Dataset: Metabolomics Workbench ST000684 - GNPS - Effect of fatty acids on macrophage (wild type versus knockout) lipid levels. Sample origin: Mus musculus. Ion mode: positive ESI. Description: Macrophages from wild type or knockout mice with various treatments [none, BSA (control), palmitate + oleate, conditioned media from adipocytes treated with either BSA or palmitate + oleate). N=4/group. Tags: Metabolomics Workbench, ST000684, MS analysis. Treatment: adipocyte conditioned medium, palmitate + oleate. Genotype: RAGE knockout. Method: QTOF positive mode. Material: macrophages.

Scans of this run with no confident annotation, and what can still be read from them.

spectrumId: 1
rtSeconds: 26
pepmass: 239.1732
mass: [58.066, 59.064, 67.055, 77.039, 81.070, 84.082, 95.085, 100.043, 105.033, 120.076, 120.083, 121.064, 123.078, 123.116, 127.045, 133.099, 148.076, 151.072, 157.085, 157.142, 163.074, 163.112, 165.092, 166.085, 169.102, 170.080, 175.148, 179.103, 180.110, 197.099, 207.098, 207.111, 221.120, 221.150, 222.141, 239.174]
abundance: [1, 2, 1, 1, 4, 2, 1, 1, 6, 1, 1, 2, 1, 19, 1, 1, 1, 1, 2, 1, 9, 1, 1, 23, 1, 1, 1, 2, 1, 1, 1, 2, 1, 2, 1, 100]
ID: Low-mass fragments fit 123.116 C9H15+, 95.085 C7H11+, 81.070 C6H9+.

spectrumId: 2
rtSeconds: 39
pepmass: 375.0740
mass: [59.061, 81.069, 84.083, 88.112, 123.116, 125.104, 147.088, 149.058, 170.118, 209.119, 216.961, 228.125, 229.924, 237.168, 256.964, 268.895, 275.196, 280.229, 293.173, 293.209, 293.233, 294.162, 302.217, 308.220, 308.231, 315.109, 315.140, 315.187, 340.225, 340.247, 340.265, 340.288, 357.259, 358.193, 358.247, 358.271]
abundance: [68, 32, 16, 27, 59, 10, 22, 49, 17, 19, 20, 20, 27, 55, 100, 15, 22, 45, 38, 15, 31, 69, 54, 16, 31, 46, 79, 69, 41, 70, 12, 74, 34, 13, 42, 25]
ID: Low-mass fragments fit 170.118 C9H16NO2+, 88.112 C5H14N+, 81.069 C6H9+.

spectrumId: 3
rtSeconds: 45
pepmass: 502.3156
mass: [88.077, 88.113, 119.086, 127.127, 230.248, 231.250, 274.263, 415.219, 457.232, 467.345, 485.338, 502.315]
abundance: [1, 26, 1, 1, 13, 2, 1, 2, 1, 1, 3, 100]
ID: Ranked ion formulas (unconfirmed): C29H44NO6+ (score 0.41, explains 53%). Low-mass fragments fit 88.113 C5H14N+.

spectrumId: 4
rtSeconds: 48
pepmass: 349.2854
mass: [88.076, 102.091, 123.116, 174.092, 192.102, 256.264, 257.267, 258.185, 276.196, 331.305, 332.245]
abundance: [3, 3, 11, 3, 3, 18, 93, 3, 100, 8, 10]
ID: Best ion formula, uncertain: C21H37N2O2+.
Peak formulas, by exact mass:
276.196 C17H26NO2+ (loss of C4H11N)
256.264 C16H34NO+ (loss of C5H3NO)
123.116 C9H15+

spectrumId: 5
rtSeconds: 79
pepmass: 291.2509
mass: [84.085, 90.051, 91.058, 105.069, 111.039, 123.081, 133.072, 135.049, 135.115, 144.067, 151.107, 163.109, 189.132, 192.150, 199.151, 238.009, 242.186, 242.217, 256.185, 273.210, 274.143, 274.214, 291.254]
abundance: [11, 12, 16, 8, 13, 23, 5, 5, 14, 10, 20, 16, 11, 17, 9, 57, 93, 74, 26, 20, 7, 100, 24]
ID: No confident match or formula.

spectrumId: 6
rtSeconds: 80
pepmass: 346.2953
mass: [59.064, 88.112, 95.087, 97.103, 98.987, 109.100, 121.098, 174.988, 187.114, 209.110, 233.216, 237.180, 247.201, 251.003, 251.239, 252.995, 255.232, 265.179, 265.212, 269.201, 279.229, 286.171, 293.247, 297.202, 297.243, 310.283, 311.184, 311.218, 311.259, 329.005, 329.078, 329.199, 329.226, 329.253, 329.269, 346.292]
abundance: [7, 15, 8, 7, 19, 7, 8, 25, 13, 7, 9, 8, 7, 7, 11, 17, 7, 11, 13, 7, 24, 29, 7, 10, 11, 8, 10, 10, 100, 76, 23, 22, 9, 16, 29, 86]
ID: Precursor loses NH3 to 329.269. Low-mass fragments fit 88.112 C5H14N+.

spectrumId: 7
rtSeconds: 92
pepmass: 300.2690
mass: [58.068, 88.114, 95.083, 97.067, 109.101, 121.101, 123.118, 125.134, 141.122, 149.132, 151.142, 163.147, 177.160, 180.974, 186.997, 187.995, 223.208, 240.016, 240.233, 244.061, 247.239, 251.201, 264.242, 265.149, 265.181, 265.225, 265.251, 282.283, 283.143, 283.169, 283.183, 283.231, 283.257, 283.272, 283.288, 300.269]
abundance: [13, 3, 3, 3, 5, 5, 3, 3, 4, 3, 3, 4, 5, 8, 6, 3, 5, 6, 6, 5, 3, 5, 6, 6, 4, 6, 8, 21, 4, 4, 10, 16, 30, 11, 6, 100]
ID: Low-mass fragments fit 149.132 C11H17+, 121.101 C9H13+, 109.101 C8H13+.

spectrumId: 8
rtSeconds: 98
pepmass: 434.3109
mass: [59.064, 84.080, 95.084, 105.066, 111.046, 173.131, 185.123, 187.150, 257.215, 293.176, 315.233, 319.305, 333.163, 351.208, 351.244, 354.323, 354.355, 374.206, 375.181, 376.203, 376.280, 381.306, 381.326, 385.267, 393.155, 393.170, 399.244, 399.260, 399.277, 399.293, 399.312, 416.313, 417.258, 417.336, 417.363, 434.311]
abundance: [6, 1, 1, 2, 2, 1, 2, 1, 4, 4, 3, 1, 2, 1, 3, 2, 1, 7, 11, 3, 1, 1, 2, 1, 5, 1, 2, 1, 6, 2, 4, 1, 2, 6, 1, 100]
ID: Low-mass fragments fit 105.066 C3H9N2O2+, 84.080 C5H10N+.

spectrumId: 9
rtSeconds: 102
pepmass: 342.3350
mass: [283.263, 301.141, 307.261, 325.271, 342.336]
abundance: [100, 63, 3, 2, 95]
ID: Tentatively hexadecanoylcholine, CCCCCCCCCCCCCCCC(=O)OCC[N+](C)(C)C or a related isomer (C21H44NO2, [M]+).
Structure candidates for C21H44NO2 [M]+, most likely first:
hexadecanoylcholine, CCCCCCCCCCCCCCCC(=O)OCC[N+](C)(C)C, p=53%
none of these, p=47%
Peak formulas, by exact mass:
342.336 C21H44NO2+ (precursor)
283.263 C18H35O2+ (loss of C3H9N)

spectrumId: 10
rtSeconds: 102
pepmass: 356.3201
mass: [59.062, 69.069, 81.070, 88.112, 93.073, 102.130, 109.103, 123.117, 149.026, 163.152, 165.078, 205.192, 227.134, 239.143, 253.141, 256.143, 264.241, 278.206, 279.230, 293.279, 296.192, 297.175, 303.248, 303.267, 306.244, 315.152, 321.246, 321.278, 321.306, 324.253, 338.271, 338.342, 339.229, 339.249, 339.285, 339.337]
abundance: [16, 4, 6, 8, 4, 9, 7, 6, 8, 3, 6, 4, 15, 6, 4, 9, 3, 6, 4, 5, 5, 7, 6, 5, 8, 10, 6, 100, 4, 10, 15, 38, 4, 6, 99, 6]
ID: Low-mass fragments fit 123.117 C9H15+, 88.112 C5H14N+, 81.070 C6H9+.

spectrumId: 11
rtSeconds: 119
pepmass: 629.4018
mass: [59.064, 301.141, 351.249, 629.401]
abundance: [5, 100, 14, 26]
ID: Ranked ion formulas (unconfirmed): C35H58NaO8+ (score 0.22, explains 68%).

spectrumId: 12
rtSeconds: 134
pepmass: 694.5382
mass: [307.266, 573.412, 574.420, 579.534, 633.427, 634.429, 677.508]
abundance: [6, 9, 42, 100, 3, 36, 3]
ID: Best ion formula, uncertain: C37H77NO8P+.

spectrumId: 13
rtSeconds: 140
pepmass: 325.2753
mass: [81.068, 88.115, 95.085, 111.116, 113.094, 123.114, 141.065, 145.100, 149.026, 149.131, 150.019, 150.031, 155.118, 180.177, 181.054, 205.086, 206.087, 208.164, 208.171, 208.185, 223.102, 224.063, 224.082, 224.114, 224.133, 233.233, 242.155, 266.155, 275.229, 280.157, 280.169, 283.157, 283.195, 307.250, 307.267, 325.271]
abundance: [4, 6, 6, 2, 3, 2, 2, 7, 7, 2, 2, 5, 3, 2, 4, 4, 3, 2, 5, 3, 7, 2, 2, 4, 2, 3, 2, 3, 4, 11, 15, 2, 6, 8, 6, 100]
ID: Low-mass fragments fit 111.116 C8H15+, 95.085 C7H11+.

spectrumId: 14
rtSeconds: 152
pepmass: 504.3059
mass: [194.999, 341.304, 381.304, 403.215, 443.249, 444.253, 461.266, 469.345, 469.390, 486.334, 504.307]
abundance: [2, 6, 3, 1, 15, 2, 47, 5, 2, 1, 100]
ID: Ion formula C23H48NNaO7P+; adduct and structure open. A better scan would help confirm this.

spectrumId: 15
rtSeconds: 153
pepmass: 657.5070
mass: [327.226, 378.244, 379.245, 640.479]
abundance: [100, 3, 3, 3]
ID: Not annotated.

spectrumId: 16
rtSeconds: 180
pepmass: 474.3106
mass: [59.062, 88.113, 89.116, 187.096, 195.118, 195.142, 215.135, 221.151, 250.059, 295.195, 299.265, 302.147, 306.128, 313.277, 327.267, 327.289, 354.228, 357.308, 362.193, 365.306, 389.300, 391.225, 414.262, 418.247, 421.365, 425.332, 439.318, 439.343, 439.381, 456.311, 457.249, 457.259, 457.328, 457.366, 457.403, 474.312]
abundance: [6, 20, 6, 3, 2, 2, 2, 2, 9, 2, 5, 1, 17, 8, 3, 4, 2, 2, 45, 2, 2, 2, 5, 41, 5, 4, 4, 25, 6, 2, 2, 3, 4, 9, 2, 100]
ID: Precursor loses C4H8 to 418.247. Low-mass fragments fit 88.113 C5H14N+.
